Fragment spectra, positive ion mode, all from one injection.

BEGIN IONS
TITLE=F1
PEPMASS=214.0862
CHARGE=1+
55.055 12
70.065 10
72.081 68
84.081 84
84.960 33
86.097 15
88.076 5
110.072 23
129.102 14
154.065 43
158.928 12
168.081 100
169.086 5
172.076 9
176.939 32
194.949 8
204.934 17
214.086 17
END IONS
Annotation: The ion is C13H12NO2+. RT = 106 s

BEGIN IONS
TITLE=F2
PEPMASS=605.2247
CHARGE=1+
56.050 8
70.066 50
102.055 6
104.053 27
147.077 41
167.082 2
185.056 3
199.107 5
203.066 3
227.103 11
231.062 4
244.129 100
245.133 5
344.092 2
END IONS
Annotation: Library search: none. No confident formula. Fragments with one fitting formula: 147.077 C5H11N2O3+, 102.055 C4H8NO2+, 70.066 C4H8N+, 56.050 C3H6N+. Often a marker: 70.066 (proline immonium); isomers are possible. RT = 107 s

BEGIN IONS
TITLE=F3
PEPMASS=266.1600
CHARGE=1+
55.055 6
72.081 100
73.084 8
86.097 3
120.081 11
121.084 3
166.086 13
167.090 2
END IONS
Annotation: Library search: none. Ranked ion formulas (unconfirmed): C11H24NO6+ (71% of fragment height). Assuming C11H24NO6+: assigned ions: 166.086 C9H12NO2+, 55.055 C4H7+. RT = 108 s

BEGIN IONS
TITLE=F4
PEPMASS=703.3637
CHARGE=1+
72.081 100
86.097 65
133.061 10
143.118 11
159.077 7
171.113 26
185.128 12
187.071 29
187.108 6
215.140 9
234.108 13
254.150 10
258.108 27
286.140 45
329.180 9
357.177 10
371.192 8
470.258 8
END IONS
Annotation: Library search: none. No confident formula. Fragments with one fitting formula: 143.118 C7H15N2O+, 86.097 C5H12N+, 72.081 C4H10N+. Often a marker: 86.097 (leucine or isoleucine immonium); isomers are possible. RT = 108 s

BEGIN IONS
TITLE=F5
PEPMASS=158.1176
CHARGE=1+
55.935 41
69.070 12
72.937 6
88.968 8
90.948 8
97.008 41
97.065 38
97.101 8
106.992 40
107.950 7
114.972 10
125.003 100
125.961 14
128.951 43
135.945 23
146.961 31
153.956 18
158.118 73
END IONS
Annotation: The ion is C8H16NO2+. A better scan would help confirm this. Much of the strong signal is not assigned to this ion. RT = 110 s

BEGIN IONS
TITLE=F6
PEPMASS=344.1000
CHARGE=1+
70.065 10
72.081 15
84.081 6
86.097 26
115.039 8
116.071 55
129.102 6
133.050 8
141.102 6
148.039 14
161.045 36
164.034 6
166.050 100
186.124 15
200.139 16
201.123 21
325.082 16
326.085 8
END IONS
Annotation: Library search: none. No confident formula. Fragments with one fitting formula: 116.071 C5H10NO2+, 115.039 C5H7O3+, 86.097 C5H12N+, 84.081 C5H10N+, 72.081 C4H10N+, 70.065 C4H8N+. Often a marker: 86.097 (leucine or isoleucine immonium); isomers are possible. RT = 111 s

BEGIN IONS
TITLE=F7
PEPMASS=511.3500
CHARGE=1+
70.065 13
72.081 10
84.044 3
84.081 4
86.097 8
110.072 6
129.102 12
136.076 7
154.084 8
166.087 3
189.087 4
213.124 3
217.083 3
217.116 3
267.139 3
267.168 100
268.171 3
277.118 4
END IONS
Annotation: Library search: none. No confident formula. Fragments with one fitting formula: 136.076 C8H10NO+, 129.102 C6H13N2O+, 86.097 C5H12N+, 72.081 C4H10N+, 70.065 C4H8N+. RT = 111 s

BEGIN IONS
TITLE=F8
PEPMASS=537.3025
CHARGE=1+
52.973 2
56.935 2
69.034 2 C4H5O+
70.065 4 C4H8N+
72.081 5 C4H10N+
84.081 12 C5H10N+
86.096 11 C5H12N+
102.055 3 C4H8NO2+
110.071 4 C5H8N3+
120.081 5 C8H10N+
136.076 11 C8H10NO+
146.133 3
196.060 3 C9H10NO4+
298.093 4 C13H16NO7+
367.196 47 C12H27N6O7+
420.257 14
466.265 28 C22H36N5O6+ (C3H5NO lost)
537.301 100 precursor
END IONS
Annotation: Tentative composition C25H41N6O7+. Another ion of the same compound would help confirm this. (p = 0.86). RT = 113 s

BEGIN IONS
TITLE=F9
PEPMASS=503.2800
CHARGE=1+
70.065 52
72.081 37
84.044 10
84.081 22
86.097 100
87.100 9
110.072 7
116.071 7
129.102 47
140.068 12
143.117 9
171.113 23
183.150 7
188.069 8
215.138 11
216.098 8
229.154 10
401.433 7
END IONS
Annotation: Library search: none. No confident formula. Fragments with one fitting formula: 171.113 C8H15N2O2+, 116.071 C5H10NO2+, 86.097 C5H12N+, 84.081 C5H10N+, 84.044 C4H6NO+, 72.081 C4H10N+, 70.065 C4H8N+. Often a marker: 86.097 (leucine or isoleucine immonium), 84.081 (lysine or pipecolate immonium), 70.065 (proline immonium); isomers are possible. RT = 113 s

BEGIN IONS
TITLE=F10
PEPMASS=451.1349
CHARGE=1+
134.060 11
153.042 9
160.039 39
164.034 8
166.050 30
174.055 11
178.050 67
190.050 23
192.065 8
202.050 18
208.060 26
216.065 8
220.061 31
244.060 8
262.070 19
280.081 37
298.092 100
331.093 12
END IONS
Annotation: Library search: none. Ranked ion formulas (unconfirmed): C20H23N2O10+ (97% of fragment height). The first would be C20H22N2O10 as [M+H]+. Assuming C20H23N2O10+: main product ions: 331.093 C16H15N2O6+, 298.092 C13H16NO7+, 280.081 C13H14NO6+, 262.070 C13H12NO5+, 244.060 C13H10NO4+, 220.061 C11H10NO4+, 216.065 C12H10NO3+, 208.060 C10H10NO4+, 202.050 C11H8NO3+, 192.065 C10H10NO3+, 190.050 C10H8NO3+, 178.050 C9H8NO3+, 174.055 C10H8NO2+, 166.050 C8H8NO3+, 164.034 C8H6NO3+, 160.039 C9H6NO2+, 134.060 C8H8NO+. RT = 114 s

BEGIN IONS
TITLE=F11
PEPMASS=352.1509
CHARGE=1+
70.065 100 C4H8N+
72.081 9 C4H10N+
74.060 16 C3H8NO+
84.044 8 C4H6NO+
84.081 9 C5H10N+
86.097 40 C5H12N+
127.086 4 C6H11N2O+
129.102 6 C6H13N2O+
136.076 14 C8H10NO+
143.118 26 C7H15N2O+
153.102 7 C8H13N2O+
155.081 4 C7H11N2O2+
165.054 6 C9H9O3+
171.113 49 C8H15N2O2+
182.081 10 C9H12NO3+
199.108 16 C9H15N2O3+
251.103 44 C12H15N2O4+
352.151 6 precursor
END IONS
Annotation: Tentative composition C16H22N3O6+. (p = 0.60). RT = 114 s

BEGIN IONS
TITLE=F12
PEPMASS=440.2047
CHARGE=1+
70.065 26 C4H8N+
72.081 17 C4H10N+
74.060 4
84.081 13 C5H10N+
86.096 18 C5H12N+
110.071 100 C5H8N3+
120.081 13 C8H10N+
123.056 4 C6H7N2O+
129.102 6 C6H13N2O+
130.086 4
156.077 12 C6H10N3O2+
202.109 13 C10H12N5+
257.140 4
258.099 26 C12H12N5O2+
275.125 38 C12H15N6O2+
285.135 9 C15H17N4O2+
303.145 21 C15H19N4O3+
440.207 5 precursor
END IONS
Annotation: C21H26N7O4+; most likely C21H25N7O4 as [M+H]+. No structure assigned. (p = 0.76). RT = 115 s.
Possible structures for C21H25N7O4 [M+H]+ (probability): NC(Cc1cnc[nH]1)C(=O)NC(Cc1cnc[nH]1)C(=O)NC(Cc1ccccc1)C(=O)O (0.39); NC(Cc1cnc[nH]1)C(=O)NC(Cc1ccccc1)C(=O)NC(Cc1cnc[nH]1)C(=O)O (0.20); NC(Cc1ccccc1)C(=O)NC(Cc1cnc[nH]1)C(=O)NC(Cc1cnc[nH]1)C(=O)O (0.10); other (0.31)

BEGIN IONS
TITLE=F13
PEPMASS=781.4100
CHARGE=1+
70.065 83 C4H8N+
84.081 10 C5H10N+
120.081 12 C8H10N+
129.102 100 C6H13N2O+
171.112 21 C8H15N2O2+
181.097 32 C9H13N2O2+
207.113 36 C11H15N2O2+
230.150 36 C10H20N3O3+
282.144 10
485.854 7
END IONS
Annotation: Tentative composition C38H58N6NaO10+. Another ion of the same compound would help confirm this. (p = 0.64). RT = 115 s

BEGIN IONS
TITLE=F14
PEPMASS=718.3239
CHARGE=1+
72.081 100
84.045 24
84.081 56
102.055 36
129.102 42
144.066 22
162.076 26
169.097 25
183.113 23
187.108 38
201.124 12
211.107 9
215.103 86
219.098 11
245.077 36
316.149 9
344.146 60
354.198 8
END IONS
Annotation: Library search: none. Ranked ion formulas (unconfirmed): C28H52N3O18+ (97% of fragment height). Fragments with one fitting formula: 169.097 C8H13N2O2+, 144.066 C6H10NO3+, 129.102 C6H13N2O+, 102.055 C4H8NO2+, 84.081 C5H10N+, 84.045 C4H6NO+, 72.081 C4H10N+. Often a marker: 84.081 (lysine or pipecolate immonium), 84.045 (glutamate or glutamine fragment); isomers are possible. RT = 116 s

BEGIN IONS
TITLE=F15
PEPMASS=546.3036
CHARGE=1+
70.066 27 C4H8N+
72.081 58 C4H10N+
84.081 32 C5H10N+
86.097 58 C5H12N+
129.102 100 C6H13N2O+
130.065 12 C9H8N+
143.118 61 C7H15N2O+
159.092 81 C10H11N2+
161.128 15 C7H17N2O2+
170.060 14 C11H8NO+
171.113 44 C8H15N2O2+
186.123 22 C8H16N3O2+
188.068 29 C7H6N7+
201.123 19 C9H17N2O3+
218.150 47 C9H20N3O3+
229.118 16 C10H17N2O4+
285.120 76 C11H17N4O5+
546.304 36 precursor
END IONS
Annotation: Tentative composition C26H40N7O6+. (p = 0.77). RT = 118 s

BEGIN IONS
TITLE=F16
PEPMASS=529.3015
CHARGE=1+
70.065 13 C4H8N+
72.081 5 C4H10N+
84.081 2
86.097 8 C5H12N+
116.071 5 C5H10NO2+
129.103 2
138.053 5
143.118 2
187.108 2
188.068 36
217.119 2
229.154 2
267.168 2
274.128 4 C12H20NO6+
285.121 100
286.123 6
END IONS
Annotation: Tentative composition C28H41N4O6+. A better scan would help confirm this. (p = 0.70). RT = 120 s.
Possible structures for C14H20N2O3 [2M+H]+ (probability): Feruloylputrescine, COc1cc(C=CC(=O)NCCCCN)ccc1O (0.30); other (0.70)

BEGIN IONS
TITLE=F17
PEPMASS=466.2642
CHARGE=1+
70.065 38 C4H8N+
72.081 3
74.060 5 C3H8NO+
86.097 4
120.066 3
120.081 14 C8H10N+
171.113 6 C8H15N2O2+
199.108 6 C9H15N2O3+
203.103 6 C8H15N2O4+
217.134 7 C13H17N2O+
221.113 3
245.128 5 C14H17N2O2+
264.168 6
310.173 8
318.166 6
367.195 94 C15H28N4NaO5+ (C5H9NO lost)
368.198 8
466.264 100 precursor
END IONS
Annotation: C20H37N5NaO6+; most likely C20H37N5O6 as [M+Na]+. No structure assigned. (p = 0.72). RT = 121 s

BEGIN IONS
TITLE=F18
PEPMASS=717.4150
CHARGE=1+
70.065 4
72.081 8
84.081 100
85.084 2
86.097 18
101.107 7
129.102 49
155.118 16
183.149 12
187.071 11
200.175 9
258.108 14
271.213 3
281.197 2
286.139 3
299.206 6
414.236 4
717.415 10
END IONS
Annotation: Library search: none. No confident formula. Fragments with one fitting formula: 155.118 C8H15N2O+, 129.102 C6H13N2O+, 101.107 C5H13N2+, 86.097 C5H12N+, 84.081 C5H10N+, 72.081 C4H10N+. Often a marker: 86.097 (leucine or isoleucine immonium), 84.081 (lysine or pipecolate immonium); isomers are possible. RT = 122 s

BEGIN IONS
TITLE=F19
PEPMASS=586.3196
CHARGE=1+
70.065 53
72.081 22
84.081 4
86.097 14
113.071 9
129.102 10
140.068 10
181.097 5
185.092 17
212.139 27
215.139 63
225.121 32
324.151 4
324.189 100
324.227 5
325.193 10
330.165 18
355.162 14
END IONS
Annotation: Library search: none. No confident formula. Fragments with one fitting formula: 129.102 C6H13N2O+, 113.071 C5H9N2O+, 86.097 C5H12N+, 72.081 C4H10N+, 70.065 C4H8N+. Often a marker: 70.065 (proline immonium); isomers are possible. RT = 122 s

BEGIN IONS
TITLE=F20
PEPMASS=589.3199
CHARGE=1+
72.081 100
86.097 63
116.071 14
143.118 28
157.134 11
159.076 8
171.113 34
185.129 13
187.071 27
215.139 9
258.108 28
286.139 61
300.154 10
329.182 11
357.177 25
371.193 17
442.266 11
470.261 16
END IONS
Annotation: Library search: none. Ranked ion formulas (unconfirmed): C25H45N6O10+ (100% of fragment height). Fragments with one fitting formula: 159.076 C6H11N2O3+, 157.134 C8H17N2O+, 143.118 C7H15N2O+, 116.071 C5H10NO2+, 86.097 C5H12N+, 72.081 C4H10N+. Often a marker: 86.097 (leucine or isoleucine immonium); isomers are possible. RT = 123 s

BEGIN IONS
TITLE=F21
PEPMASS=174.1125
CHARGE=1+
69.070 3
86.097 100 C5H12N+ (C3H4O3 lost)
87.100 3
128.107 49 C7H14NO+ (CH2O2 lost)
129.110 2
132.102 17 C6H14NO2+ (C2H2O lost)
END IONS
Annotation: Tentatively N-acetyl-l-leucine, CC(=O)NC(CC(C)C)C(=O)O or a related isomer (C8H15NO3, [M+H]+). (p = 0.64). RT = 125 s.
Possible structures for C8H15NO3 [M+H]+ (probability): N-acetyl-l-leucine, CC(=O)NC(CC(C)C)C(=O)O (0.64); N-Acetyl-allo-isoleucine, CCC(C)C(NC(C)=O)C(=O)O (0.06); N-acetyl-d-norleucine, CCCCC(NC(C)=O)C(=O)O (0.06); other (0.24)

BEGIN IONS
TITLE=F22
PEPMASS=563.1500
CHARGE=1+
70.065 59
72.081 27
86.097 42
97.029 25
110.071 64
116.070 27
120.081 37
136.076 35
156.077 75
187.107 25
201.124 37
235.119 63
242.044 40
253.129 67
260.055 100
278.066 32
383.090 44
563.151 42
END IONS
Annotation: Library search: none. No confident formula. Fragments with one fitting formula: 136.076 C8H10NO+, 120.081 C8H10N+, 116.070 C5H10NO2+, 110.071 C5H8N3+, 97.029 C5H5O2+, 86.097 C5H12N+, 72.081 C4H10N+, 70.065 C4H8N+. Often a marker: 136.076 (tyrosine immonium), 120.081 (phenylalanine immonium), 110.071 (histidine immonium); isomers are possible. RT = 126 s

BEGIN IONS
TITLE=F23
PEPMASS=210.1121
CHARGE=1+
57.070 3 C4H9+
70.065 10 C4H8N+
72.081 20 C4H10N+
84.081 25 C5H10N+
86.097 13 C5H12N+
87.044 7 C4H7O2+
110.060 3 C6H8NO+
110.071 9
120.081 19 C8H10N+ (C3H6O3 lost)
129.102 13
136.039 25 C7H6NO2+ (C4H10O lost)
153.042 24 C7H7NO3+•
154.050 26 C7H8NO3+ (C4H8 lost)
164.106 3 C10H14NO+ (CH2O2 lost)
192.066 6
192.102 27 C11H14NO2+ (H2O lost)
193.133 3
210.113 100 precursor
END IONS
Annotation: [M+H]+ of C11H15NO3; best candidate, uncertain: 3-(butylamino)-4-hydroxybenzoic acid, CCCCNc1cc(C(=O)O)ccc1O. (p = 0.55). RT = 129 s.
Possible structures for C11H15NO3 [M+H]+ (probability): 3-(butylamino)-4-hydroxybenzoic acid, CCCCNc1cc(C(=O)O)ccc1O (0.55); other (0.45)

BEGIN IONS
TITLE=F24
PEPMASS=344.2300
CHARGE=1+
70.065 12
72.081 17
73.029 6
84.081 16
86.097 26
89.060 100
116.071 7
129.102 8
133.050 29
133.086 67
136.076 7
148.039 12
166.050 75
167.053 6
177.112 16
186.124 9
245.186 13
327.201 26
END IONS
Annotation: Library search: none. No confident formula. Fragments with one fitting formula: 136.076 C8H10NO+, 116.071 C5H10NO2+, 89.060 C4H9O2+, 86.097 C5H12N+, 84.081 C5H10N+, 73.029 C3H5O2+, 72.081 C4H10N+, 70.065 C4H8N+. Often a marker: 89.060 (polyethylene glycol unit), 86.097 (leucine or isoleucine immonium), 84.081 (lysine or pipecolate immonium); isomers are possible. RT = 130 s

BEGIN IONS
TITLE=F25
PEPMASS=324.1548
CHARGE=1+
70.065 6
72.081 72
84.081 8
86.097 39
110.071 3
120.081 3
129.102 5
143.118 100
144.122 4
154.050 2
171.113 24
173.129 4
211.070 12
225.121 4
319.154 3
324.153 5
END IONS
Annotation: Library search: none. Ranked ion formulas (unconfirmed): C15H22N3O5+ (83% of fragment height). Fragments with one fitting formula: 171.113 C8H15N2O2+, 143.118 C7H15N2O+, 129.102 C6H13N2O+, 86.097 C5H12N+, 84.081 C5H10N+, 72.081 C4H10N+, 70.065 C4H8N+. Often a marker: 86.097 (leucine or isoleucine immonium); isomers are possible. RT = 131 s

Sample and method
Organism or sample type: Homo sapiens
Instrument: Q Exactive
Preparation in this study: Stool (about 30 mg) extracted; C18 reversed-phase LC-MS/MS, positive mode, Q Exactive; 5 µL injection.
Material: feces
Clinical group: inflammatory bowel disease
Method: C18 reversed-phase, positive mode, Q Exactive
Project: SEED - Hyperbaric
